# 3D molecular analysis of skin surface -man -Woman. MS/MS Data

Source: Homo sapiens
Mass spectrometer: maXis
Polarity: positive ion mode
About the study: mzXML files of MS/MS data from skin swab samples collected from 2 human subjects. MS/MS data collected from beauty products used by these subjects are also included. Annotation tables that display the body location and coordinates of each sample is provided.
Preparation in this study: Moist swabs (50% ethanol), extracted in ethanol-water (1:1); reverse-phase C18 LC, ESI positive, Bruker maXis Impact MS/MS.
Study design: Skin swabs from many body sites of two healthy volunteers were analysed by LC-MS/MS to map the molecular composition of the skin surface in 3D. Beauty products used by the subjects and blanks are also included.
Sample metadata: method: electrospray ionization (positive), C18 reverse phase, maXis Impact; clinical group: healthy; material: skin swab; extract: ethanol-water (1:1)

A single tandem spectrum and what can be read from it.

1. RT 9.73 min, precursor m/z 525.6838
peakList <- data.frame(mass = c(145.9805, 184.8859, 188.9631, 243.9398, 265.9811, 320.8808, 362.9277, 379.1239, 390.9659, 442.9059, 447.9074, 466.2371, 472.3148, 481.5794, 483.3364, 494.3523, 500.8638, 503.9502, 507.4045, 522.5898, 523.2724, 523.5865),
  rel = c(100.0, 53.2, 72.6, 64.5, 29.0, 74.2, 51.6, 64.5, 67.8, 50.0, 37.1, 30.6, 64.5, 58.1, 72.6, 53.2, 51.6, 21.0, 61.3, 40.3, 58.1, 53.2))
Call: Likely inorganic or metal-containing ion.
